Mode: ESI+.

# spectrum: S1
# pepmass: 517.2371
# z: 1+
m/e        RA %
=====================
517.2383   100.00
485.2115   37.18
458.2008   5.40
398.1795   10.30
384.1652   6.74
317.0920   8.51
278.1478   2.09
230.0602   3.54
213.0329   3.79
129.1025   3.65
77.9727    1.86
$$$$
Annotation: Losses from the precursor: CH4O to 485.2115. By mass alone: 129.1025 C6H13N2O+. Elutes at 2.8 min.

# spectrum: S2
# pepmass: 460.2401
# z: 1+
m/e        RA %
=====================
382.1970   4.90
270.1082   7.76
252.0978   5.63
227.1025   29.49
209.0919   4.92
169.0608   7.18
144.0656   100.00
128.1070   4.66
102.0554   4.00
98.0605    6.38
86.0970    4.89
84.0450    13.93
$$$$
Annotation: Ranked ion formulas (unconfirmed): C19H34N5O8+ (100% of fragment height). By mass alone: 169.0608 C7H9N2O3+, 144.0656 C6H10NO3+, 98.0605 C5H8NO+, 84.0450 C4H6NO+. Elutes at 2.9 min.

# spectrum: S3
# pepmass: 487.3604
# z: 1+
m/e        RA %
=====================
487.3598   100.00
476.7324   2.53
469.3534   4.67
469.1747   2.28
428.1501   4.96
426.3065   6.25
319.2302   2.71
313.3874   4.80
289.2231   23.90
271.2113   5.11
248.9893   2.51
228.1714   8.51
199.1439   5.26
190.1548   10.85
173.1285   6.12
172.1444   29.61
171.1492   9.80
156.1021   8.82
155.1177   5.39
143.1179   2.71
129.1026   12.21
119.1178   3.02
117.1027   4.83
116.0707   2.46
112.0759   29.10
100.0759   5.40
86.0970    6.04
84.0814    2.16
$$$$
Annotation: By mass alone: 173.1285 C8H17N2O2+, 172.1444 C8H18N3O+, 156.1021 C8H14NO2+, 143.1179 C7H15N2O+, 129.1026 C6H13N2O+, 119.1178 C5H15N2O+, 117.1027 C5H13N2O+, 116.0707 C5H10NO2+, 112.0759 C6H10NO+, 100.0759 C5H10NO+, 86.0970 C5H12N+, 84.0814 C5H10N+. Often a marker: 86.0970 (leucine or isoleucine immonium); isomers are possible. Elutes at 2.8 min.

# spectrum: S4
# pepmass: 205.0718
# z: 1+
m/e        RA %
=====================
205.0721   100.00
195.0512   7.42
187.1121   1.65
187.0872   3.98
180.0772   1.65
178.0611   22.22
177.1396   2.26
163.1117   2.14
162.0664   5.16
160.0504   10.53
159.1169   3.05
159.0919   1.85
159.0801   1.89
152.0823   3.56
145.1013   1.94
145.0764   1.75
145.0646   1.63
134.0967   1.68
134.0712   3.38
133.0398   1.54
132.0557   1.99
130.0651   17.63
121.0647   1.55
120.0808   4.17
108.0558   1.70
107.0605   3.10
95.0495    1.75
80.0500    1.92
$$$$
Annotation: Likely formula C9H8N4O2 ([M+H]+, ion C9H9N4O2+). Elutes at 2.4 min.
Peak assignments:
80.0500 C5H6N+ (C4H3N3O2 lost)
95.0495 C6H7O+ (C3H2N4O lost)
107.0605 C6H7N2+ (C3H2N2O2 lost)
108.0558 C5H6N3+ (C4H3NO2 lost)
132.0557 C7H6N3+ (C2H3NO2 lost)
133.0398 C7H5N2O+ (C2H4N2O lost)
134.0712 C7H8N3+ (C2HNO2 lost)
160.0504 C8H6N3O+ (CH3NO lost)
162.0664 C8H8N3O+ (HNCO lost)
178.0611 C8H8N3O2+ (HCN lost)
205.0721 precursor

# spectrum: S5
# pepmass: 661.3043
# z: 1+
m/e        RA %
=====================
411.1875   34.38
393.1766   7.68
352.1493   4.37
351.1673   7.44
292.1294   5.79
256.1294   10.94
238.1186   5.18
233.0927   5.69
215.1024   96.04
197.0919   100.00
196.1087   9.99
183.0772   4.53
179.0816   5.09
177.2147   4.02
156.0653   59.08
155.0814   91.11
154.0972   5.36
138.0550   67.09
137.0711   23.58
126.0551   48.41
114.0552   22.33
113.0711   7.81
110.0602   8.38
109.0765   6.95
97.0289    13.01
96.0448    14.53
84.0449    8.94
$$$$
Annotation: By mass alone: 138.0550 C7H8NO2+, 137.0711 C7H9N2O+, 126.0551 C6H8NO2+, 114.0552 C5H8NO2+, 113.0711 C5H9N2O+, 110.0602 C6H8NO+, 109.0765 C6H9N2+, 97.0289 C5H5O2+, 96.0448 C5H6NO+, 84.0449 C4H6NO+. Elutes at 2.6 min.

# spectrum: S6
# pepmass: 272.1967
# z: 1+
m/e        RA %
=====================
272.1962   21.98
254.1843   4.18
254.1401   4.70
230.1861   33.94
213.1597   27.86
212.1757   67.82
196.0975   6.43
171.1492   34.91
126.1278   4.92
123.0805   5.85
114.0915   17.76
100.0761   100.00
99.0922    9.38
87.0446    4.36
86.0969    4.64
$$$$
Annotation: [M+H]+ of C13H25N3O3; best candidate, uncertain: N-[4-[3-acetamidopropyl(acetyl)amino]butyl]acetamide, CC(=O)NCCCCN(CCCNC(C)=O)C(C)=O. Likely class: Carboxylic acids and derivatives. Elutes at 2.6 min.
Possible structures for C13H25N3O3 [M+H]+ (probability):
0.54 N-[4-[3-acetamidopropyl(acetyl)amino]butyl]acetamide, CC(=O)NCCCCN(CCCNC(C)=O)C(C)=O
0.46 none of these
Peak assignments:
86.0969 C5H12N+ (C8H14N2O3 lost)
87.0446 C4H7O2+ (C9H19N3O lost)
99.0922 C5H11N2+ (C8H15NO3 lost)
100.0761 C5H10NO+ (C8H16N2O2 lost)
114.0915 C6H12NO+ (C7H14N2O2 lost)
123.0805 C8H11O+ (C5H15N3O2 lost)
126.1278 C8H16N+ (C5H10N2O3 lost)
171.1492 C9H19N2O+ (C4H7NO2 lost)
212.1757 C11H22N3O+ (C2H4O2 lost)
213.1597 C11H21N2O2+ (C2H5NO lost)
230.1861 C11H24N3O2+ (C2H2O lost)
272.1962 precursor

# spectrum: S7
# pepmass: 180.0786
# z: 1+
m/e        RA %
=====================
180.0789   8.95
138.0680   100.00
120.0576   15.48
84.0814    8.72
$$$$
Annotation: Ranked ion formulas (unconfirmed): C6H15NO3P+ (58% of fragment height). The first would be C6H14NO3P as [M+H]+. Losses from the precursor: C2H2O to 138.0680, C2H4O2 to 120.0576. By mass alone: 84.0814 C5H10N+. Elutes at 2.7 min.

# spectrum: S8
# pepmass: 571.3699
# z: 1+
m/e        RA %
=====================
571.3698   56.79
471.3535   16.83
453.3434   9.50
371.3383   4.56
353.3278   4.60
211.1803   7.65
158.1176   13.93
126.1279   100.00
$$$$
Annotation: Ranked ion formulas (unconfirmed): C28H51N4O8+ (100% of fragment height). By mass alone: 158.1176 C8H16NO2+, 126.1279 C8H16N+. Elutes at 2.5 min.

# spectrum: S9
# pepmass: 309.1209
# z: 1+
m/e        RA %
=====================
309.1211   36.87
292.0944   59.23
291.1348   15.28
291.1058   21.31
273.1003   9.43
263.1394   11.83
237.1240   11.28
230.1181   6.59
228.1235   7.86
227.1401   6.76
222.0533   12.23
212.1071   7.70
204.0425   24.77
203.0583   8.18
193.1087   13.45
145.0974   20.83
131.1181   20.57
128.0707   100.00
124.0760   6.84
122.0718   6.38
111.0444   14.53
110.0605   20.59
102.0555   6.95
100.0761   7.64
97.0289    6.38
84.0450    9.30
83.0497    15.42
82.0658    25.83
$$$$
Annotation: Ranked ion formulas (unconfirmed): C16H18N2NaO3+ (82% of fragment height); C11H22N2O6P+ (78% of fragment height); C13H22KN2O4+ (79% of fragment height). Losses from the precursor: NH3 to 292.0944. By mass alone: 145.0974 C6H13N2O2+, 131.1181 C6H15N2O+, 128.0707 C6H10NO2+, 124.0760 C7H10NO+, 122.0718 C6H8N3+, 111.0444 C6H7O2+, 110.0605 C6H8NO+, 102.0555 C4H8NO2+, 100.0761 C5H10NO+, 97.0289 C5H5O2+, 84.0450 C4H6NO+, 83.0497 C5H7O+, 82.0658 C5H8N+. Elutes at 2.6 min.

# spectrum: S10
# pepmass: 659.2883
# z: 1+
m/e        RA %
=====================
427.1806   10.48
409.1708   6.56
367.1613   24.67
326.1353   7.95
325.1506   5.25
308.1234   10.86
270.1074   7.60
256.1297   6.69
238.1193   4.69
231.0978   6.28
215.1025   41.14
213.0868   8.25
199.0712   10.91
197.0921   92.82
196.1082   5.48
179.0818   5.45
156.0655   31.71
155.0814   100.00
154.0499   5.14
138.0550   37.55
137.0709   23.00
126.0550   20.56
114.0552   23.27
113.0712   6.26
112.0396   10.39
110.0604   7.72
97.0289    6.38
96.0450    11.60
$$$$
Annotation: By mass alone: 156.0655 C7H10NO3+, 155.0814 C7H11N2O2+, 154.0499 C7H8NO3+, 138.0550 C7H8NO2+, 137.0709 C7H9N2O+, 126.0550 C6H8NO2+, 114.0552 C5H8NO2+, 113.0712 C5H9N2O+, 112.0396 C5H6NO2+, 110.0604 C6H8NO+, 97.0289 C5H5O2+, 96.0450 C5H6NO+. Elutes at 2.5 min.

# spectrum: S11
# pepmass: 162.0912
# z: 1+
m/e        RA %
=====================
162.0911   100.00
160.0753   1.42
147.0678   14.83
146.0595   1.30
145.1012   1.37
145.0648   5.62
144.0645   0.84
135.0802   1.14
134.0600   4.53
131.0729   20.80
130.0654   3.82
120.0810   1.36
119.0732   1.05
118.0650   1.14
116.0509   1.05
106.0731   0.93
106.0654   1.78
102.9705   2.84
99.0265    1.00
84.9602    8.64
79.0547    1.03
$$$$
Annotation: Likely formula C10H11NO ([M+H]+, ion C10H12NO+). Elutes at 2.9 min.
Peak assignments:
79.0547 C6H7+ (C4H5NO lost)
106.0654 C7H8N+ (C3H4O lost)
118.0650 C8H8N+ (C2H4O lost)
120.0810 C8H10N+ (C2H2O lost)
130.0654 C9H8N+ (CH4O lost)
131.0729 C9H9N+•
134.0600 C8H8NO+ (C2H4 lost)
135.0802 C9H11O+ (HCN lost)
145.0648 C10H9O+ (NH3 lost)
146.0595 C9H8NO+ (CH4 lost)
147.0678 C9H9NO+•
162.0911 precursor

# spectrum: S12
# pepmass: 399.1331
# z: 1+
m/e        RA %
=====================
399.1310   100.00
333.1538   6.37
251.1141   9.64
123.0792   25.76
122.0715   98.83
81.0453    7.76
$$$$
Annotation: Ranked ion formulas (unconfirmed): C16H23N4O6S+ (81% of fragment height); C19H20ClN6O2+ (77% of fragment height). By mass alone: 122.0715 C6H8N3+, 81.0453 C4H5N2+. Elutes at 2.7 min.

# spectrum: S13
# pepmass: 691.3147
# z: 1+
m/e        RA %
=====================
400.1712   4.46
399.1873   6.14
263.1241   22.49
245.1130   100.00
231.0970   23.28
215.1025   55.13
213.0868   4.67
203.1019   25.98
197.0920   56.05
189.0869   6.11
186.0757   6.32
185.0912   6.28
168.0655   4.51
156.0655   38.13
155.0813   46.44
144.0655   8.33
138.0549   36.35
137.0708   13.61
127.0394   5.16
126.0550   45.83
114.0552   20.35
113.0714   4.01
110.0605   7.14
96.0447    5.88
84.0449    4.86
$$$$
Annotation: By mass alone: 156.0655 C7H10NO3+, 144.0655 C6H10NO3+, 138.0549 C7H8NO2+, 137.0708 C7H9N2O+, 127.0394 C6H7O3+, 126.0550 C6H8NO2+, 114.0552 C5H8NO2+, 110.0605 C6H8NO+, 96.0447 C5H6NO+. Elutes at 2.6 min.

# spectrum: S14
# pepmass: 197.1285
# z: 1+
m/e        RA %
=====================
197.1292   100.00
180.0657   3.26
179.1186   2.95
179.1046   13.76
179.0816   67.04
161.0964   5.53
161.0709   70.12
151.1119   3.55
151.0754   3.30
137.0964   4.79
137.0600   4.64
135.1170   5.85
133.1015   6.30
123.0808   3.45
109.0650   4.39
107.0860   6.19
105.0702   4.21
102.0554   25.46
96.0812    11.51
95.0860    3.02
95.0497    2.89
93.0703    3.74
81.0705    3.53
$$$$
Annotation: Best ion formula, uncertain: C10H17N2O2+. Elutes at 2.7 min.

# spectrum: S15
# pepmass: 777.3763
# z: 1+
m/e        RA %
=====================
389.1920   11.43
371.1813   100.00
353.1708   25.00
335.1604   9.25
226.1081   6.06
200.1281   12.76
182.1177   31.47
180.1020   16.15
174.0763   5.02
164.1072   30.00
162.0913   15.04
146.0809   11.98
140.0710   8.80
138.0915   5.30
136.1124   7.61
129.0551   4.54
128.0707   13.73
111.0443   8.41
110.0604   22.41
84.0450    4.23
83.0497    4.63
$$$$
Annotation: By mass alone: 164.1072 C10H14NO+, 162.0913 C10H12NO+, 140.0710 C7H10NO2+, 138.0915 C8H12NO+, 136.1124 C9H14N+, 128.0707 C6H10NO2+, 111.0443 C6H7O2+, 110.0604 C6H8NO+. Elutes at 2.6 min.

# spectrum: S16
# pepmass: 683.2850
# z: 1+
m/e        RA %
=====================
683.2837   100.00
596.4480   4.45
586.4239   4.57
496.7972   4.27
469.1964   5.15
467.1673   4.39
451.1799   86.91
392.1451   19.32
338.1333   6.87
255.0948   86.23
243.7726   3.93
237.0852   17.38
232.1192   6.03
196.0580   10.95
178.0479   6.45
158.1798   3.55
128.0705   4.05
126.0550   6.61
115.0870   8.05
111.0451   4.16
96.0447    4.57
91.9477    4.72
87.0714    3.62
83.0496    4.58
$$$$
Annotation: By mass alone: 126.0550 C6H8NO2+, 115.0870 C5H11N2O+, 96.0447 C5H6NO+, 83.0496 C5H7O+. Elutes at 2.6 min.

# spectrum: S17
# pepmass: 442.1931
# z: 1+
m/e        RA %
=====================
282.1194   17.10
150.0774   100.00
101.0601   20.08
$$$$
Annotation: Ranked ion formulas (unconfirmed): C18H28N5O8+ (100% of fragment height). By mass alone: 150.0774 C6H8N5+, 101.0601 C5H9O2+. Elutes at 2.9 min.

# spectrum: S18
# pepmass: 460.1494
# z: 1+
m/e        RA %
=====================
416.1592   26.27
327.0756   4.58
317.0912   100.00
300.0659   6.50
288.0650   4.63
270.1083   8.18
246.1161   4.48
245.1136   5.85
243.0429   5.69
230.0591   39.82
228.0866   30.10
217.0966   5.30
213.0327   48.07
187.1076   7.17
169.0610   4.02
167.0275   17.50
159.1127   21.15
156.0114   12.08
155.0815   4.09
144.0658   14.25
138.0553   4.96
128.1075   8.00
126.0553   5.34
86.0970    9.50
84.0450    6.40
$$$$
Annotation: Ranked ion formulas (unconfirmed): C17H26N5O8S+ (93% of fragment height). By mass alone: 159.1127 C7H15N2O2+, 144.0658 C6H10NO3+, 128.1075 C7H14NO+, 126.0553 C6H8NO2+, 86.0970 C5H12N+, 84.0450 C4H6NO+. Elutes at 2.6 min.

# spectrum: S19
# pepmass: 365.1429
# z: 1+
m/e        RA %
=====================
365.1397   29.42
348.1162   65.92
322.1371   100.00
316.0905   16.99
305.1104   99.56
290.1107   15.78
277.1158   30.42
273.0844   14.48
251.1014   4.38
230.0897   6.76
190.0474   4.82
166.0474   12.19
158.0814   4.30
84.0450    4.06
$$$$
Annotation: Ranked ion formulas (unconfirmed): C14H22N4NaO6+ (92% of fragment height). Losses from the precursor: HNCO to 322.1371, C2H5NO2 to 290.1107. Elutes at 2.5 min.

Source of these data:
Source given for the study: environmental samples
Instrument: Q Exactive
Preparation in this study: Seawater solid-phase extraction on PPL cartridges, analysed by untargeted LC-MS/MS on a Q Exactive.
Material: coastal sea water DOM
Extract: PPL solid-phase extraction
Title: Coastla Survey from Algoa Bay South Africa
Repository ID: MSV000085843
